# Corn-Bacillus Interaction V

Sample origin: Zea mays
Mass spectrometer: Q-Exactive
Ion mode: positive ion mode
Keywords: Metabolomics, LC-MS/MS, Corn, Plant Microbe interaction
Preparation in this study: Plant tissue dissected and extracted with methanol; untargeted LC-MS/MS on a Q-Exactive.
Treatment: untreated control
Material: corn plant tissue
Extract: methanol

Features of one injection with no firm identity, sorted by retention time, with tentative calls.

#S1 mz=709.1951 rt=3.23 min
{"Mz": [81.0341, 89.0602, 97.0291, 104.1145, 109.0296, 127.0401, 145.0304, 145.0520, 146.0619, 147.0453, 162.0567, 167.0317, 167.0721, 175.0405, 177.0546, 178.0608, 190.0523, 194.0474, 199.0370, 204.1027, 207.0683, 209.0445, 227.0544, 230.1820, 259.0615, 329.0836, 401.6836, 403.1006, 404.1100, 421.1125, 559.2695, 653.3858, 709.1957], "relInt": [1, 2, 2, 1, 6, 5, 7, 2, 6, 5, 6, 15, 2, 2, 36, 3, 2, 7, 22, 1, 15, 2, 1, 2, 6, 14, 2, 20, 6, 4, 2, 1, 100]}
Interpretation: Tentatively COc1cc(C=CC(=O)OC2C(O)C(CO)OC2(COC(C)=O)OC2OC(COC(C)=O)C(O)C(OC(C)=O)C2OC(C)=O)ccc1O or a related isomer (C30H38O18, [M+Na]+). Class: Carboxylic acids and derivatives. (p = 0.51).
Assigned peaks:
89.0602 C4H9O2+
97.0291 C5H5O2+
127.0401 C6H7O3+
167.0317 C6H8NaO4+
177.0546 C10H9O3+
199.0370 C10H8NaO3+
209.0445 C10H9O5+
227.0544 C10H11O6+
259.0615 C14H11O5+
329.0836 C12H18NaO9+
709.1957 C30H38NaO18+ (precursor)

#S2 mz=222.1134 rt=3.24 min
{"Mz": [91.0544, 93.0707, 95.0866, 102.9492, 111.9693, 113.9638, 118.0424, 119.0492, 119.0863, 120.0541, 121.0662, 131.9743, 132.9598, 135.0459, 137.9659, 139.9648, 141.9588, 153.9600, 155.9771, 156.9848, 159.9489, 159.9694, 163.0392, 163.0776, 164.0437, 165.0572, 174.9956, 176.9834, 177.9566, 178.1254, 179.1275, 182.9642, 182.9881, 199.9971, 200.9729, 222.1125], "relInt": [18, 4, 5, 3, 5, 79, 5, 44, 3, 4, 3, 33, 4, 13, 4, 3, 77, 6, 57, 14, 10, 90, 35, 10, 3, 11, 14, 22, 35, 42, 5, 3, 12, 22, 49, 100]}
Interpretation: Ion formula C12H16NO3+; adduct and structure open. This scan alone may not settle the call. Much of the strong signal is not assigned to this ion.

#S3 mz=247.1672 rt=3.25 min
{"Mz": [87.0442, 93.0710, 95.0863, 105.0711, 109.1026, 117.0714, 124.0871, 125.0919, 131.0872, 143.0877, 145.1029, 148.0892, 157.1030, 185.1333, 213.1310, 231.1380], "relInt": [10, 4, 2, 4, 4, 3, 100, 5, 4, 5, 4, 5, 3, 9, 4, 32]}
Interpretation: Best ion formula, uncertain: C12H19N6+. This scan alone may not settle the call. (p = 0.75).
Assigned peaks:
124.0871 C6H10N3+

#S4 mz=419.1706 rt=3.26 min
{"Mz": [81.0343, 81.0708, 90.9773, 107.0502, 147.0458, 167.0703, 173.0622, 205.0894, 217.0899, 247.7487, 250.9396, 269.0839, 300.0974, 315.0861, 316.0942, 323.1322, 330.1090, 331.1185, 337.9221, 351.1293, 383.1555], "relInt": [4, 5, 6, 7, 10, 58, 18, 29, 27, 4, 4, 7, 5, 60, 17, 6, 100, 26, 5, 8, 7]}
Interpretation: [M+H]+ of C22H26O8; probably syringaresinol, COc1cc(C2OCC3C(c4cc(OC)c(O)c(OC)c4)OCC23)cc(OC)c1O or a near isomer. (p = 0.77).
Assigned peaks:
81.0343 C5H5O+
81.0708 C6H9+
107.0502 C7H7O+
167.0703 C9H11O3+
315.0861 C17H15O6+
316.0942 C17H16O6+•
330.1090 C18H18O6+•
331.1185 C18H19O6+ loss of C4H8O2
Ranked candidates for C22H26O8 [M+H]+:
syringaresinol, COc1cc(C2OCC3C(c4cc(OC)c(O)c(OC)c4)OCC23)cc(OC)c1O, p=0.40
not listed, p=0.60

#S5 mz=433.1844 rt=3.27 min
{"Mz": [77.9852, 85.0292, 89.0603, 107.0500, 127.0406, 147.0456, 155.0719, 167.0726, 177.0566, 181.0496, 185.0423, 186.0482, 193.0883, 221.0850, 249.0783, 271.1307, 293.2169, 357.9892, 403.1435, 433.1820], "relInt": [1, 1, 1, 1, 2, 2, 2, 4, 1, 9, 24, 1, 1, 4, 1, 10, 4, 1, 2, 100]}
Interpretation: Best ion formula, uncertain: C21H30NaO8+. (p = 0.51).
Assigned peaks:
85.0292 C4H5O2+
89.0603 C4H9O2+
107.0500 C7H7O+
181.0496 C9H9O4+
185.0423 C6H10NaO5+
271.1307 C15H20NaO3+
433.1820 C21H30NaO8+ (precursor)

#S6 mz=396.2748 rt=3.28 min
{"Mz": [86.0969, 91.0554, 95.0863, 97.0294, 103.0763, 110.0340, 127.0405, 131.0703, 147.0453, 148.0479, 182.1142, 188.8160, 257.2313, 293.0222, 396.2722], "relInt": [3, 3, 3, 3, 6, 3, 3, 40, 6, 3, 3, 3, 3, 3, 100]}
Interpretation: Best ion formula, uncertain: C22H38NO5+. (p = 0.87).
Assigned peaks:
86.0969 C5H12N+
95.0863 C7H11+
97.0294 C5H5O2+
103.0763 C5H11O2+
131.0703 C6H11O3+
396.2722 C22H38NO5+ (precursor)

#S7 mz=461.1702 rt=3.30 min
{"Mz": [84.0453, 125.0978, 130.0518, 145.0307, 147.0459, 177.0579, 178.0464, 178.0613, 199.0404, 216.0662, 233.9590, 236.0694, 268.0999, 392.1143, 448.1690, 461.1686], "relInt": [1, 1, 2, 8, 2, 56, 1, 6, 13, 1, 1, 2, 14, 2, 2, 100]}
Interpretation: C24H26N2NaO6+; most likely C24H26N2O6 as [M+Na]+. No structure assigned. Class: Cinnamic acids and derivatives. (p = 0.78).
Assigned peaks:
177.0579 C13H7N+•
199.0404 C12H7O3+
461.1686 C24H26N2NaO6+ (precursor)
Ranked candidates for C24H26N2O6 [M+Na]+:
COc1cc(C=CC(=O)NCC=CCNC(=O)C=Cc2ccc(O)c(OC)c2)ccc1O (in silico), p=0.10
COc1cc(C=CC(=O)NC2CCC2NC(=O)C=Cc2ccc(O)c(OC)c2)ccc1O (in silico), p=0.05
COc1ccc(C=CC(=O)NC2CC(NC(=O)C=Cc3ccc(OC)c(O)c3)C2)cc1O, p=0.04
COc1cc(C=CC(=O)N2CCN(C(=O)C=Cc3ccc(O)c(OC)c3)CC2)ccc1O, p=0.03
not listed, p=0.78

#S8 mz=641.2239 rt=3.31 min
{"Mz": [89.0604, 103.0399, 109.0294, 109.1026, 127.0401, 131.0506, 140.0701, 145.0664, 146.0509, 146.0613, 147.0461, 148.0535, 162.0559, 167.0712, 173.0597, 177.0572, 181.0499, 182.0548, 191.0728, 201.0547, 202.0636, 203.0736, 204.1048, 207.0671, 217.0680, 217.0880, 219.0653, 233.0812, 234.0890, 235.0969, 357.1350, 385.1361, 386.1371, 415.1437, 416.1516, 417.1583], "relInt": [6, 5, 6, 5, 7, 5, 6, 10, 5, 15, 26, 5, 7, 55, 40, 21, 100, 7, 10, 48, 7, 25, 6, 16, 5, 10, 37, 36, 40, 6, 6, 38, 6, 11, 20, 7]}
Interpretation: C33H37O13+; most likely C33H36O13 as [M+H]+. No structure assigned. Class: Furanoid lignans. (p = 0.75).
Assigned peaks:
89.0604 C4H9O2+
103.0399 C4H7O3+
109.0294 C6H5O2+
127.0401 C6H7O3+
167.0712 C9H11O3+
173.0597 C11H9O2+
181.0499 C9H9O4+
201.0547 C12H9O3+
219.0653 C12H11O4+
233.0812 C13H13O4+
234.0890 C13H14O4+•
235.0969 C13H15O4+
357.1350 C20H21O6+
385.1361 C14H25O12+
415.1437 C15H27O13+

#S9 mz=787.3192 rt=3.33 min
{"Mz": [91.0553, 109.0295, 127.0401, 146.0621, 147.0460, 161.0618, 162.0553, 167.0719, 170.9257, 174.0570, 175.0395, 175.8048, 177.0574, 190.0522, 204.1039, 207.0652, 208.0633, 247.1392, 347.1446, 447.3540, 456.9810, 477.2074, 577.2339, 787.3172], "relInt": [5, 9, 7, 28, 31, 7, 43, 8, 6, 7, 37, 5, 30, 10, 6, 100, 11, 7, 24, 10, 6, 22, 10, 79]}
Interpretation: By mass alone: 127.0401 C6H7O3+, 109.0295 C6H5O2+.

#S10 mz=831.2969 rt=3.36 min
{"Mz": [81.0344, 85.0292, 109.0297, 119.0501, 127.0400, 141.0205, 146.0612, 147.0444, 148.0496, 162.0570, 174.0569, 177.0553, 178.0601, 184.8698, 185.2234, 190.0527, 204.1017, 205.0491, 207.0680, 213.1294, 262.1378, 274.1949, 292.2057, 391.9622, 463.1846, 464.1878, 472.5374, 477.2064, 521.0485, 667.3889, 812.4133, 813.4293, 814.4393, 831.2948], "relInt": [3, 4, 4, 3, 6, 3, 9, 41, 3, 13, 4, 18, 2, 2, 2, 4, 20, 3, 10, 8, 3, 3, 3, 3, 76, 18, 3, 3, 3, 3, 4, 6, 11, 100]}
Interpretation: Best ion formula, uncertain: C41H48N2NaO15+. Another ion of the same compound would help confirm this. (p = 0.81).
Assigned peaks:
85.0292 C4H5O2+
119.0501 C8H7O+
127.0400 C6H7O3+
146.0612 C9H8NO+
147.0444 C9H7O2+
177.0553 C10H9O3+
204.1017 C12H14NO2+
205.0491 C11H9O4+
207.0680 C14H9NO+•
831.2948 C41H48N2NaO15+ (precursor)

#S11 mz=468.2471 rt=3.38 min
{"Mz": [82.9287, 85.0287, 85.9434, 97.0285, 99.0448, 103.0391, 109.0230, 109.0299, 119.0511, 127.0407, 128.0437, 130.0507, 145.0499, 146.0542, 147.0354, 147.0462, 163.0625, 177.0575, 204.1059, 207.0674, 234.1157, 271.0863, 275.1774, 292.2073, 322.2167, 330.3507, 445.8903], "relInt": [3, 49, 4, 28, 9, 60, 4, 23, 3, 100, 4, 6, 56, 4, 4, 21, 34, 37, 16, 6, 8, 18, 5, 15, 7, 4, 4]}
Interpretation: Best ion formula, uncertain: C26H34N3O5+. This scan alone may not settle the call. (p = 0.86).
Assigned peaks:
85.0287 C4H5O2+
97.0285 C5H5O2+
99.0448 C5H7O2+
103.0391 C4H7O3+
130.0507 C5H8NO3+
145.0499 C6H9O4+
163.0625 C9H9NO2+•
177.0575 C13H7N+•
275.1774 C16H23N2O2+
292.2073 C21H26N+
322.2167 C22H28NO+

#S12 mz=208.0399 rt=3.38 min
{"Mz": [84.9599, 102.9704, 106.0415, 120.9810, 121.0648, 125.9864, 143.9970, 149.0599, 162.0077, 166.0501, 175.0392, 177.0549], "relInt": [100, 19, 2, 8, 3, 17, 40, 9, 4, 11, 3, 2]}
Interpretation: Reads as calcium adduct ion (CaC7H10N3O2+). (p = 0.80)

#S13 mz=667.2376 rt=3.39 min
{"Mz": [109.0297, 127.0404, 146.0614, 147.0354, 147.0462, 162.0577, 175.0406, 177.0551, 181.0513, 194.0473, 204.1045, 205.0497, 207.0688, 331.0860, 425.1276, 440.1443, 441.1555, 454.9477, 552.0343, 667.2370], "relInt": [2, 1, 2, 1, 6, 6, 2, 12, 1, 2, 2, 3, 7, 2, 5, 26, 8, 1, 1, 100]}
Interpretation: Tentatively COc1cc(C(O)C(CO)Oc2c(OC)cc(C3OCC4C(c5cc(OC)c(O)c(OC)c5)OCC34)cc2OC)cc(OC)c1O or a related isomer (C33H40O13, [M+Na]+). Class: Furanoid lignans. (p = 0.50).
Assigned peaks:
177.0551 C10H9O3+
205.0497 C11H9O4+
331.0860 C10H19O12+
667.2370 C33H40NaO13+ (precursor)
Ranked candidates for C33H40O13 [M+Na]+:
COc1cc(C(O)C(CO)Oc2c(OC)cc(C3OCC4C(c5cc(OC)c(O)c(OC)c5)OCC34)cc2OC)cc(OC)c1O, p=0.11
COc1cc(C2OCC3C(c4cc(OC)c(OC(CO)C(O)c5ccc(OC)c(O)c5OC)c(OC)c4)OCC23)cc(OC)c1O, p=0.03
not listed, p=0.86

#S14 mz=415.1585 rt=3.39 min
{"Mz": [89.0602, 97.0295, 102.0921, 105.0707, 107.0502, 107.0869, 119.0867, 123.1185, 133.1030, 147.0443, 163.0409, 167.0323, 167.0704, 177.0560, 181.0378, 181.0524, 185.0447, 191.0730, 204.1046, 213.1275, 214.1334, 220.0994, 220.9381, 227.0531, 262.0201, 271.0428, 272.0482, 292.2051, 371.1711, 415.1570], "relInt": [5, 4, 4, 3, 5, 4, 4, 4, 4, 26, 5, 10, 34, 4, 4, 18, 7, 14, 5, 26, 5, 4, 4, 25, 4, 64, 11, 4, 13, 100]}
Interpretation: C17H28NaO10+; most likely C17H28O10 as [M+Na]+. No structure assigned. This scan alone may not settle the call. (p = 0.87).
Assigned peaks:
89.0602 C4H9O2+
97.0295 C5H5O2+
105.0707 C8H9+
107.0502 C7H7O+
147.0443 C9H7O2+
167.0323 C6H8NaO4+
167.0704 C9H11O3+
185.0447 C8H9O5+
213.1275 C15H17O+
227.0531 C8H12NaO6+
271.0428 C9H12NaO8+
415.1570 C17H28NaO10+ (precursor)
Ranked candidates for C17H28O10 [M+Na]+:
CCCCCCCC(=O)OC1OC(COC(=O)CC(=O)O)C(O)C(O)C1O (in silico), p=0.15
not listed, p=0.85

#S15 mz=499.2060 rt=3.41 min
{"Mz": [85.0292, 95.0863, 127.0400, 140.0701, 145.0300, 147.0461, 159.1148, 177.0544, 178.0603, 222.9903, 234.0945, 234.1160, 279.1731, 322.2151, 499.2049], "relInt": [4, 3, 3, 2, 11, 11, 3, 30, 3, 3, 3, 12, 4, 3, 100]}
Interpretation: Best ion formula, uncertain: C20H35O14+. This scan alone may not settle the call. (p = 0.72).
Assigned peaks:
85.0292 C4H5O2+
95.0863 C7H11+
127.0400 C6H7O3+
177.0544 C10H9O3+
499.2049 C20H35O14+ (precursor)
Ranked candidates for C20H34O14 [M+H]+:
CC1OC(CO)C2C(OC2C2OC(CO)C(O)C(O)C2O)C1OC1OC(CO)C(O)C(O)C1O, p=0.15
C=CCOC1OC(CO)C(OC2OC(C)C(O)C(O)C2OC2OCC(O)C(O)C2O)C(O)C1O, p=0.05
OCC1OC(OCC2OCC=CCOC2COC2OC(CO)C(O)C(O)C2O)C(O)C(O)C1O, p=0.05
not listed, p=0.75

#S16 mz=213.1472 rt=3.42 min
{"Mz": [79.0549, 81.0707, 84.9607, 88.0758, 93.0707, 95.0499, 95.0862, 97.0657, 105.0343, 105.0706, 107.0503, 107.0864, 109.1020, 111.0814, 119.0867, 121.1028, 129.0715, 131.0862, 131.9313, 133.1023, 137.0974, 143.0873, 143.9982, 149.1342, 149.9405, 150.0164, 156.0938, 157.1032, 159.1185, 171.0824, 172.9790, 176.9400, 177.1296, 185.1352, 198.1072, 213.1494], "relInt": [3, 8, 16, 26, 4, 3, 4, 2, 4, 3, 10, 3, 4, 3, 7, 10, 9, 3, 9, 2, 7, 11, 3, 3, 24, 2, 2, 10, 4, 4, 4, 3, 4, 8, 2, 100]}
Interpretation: Best ion formula, uncertain: C12H21O3+. This scan alone may not settle the call.
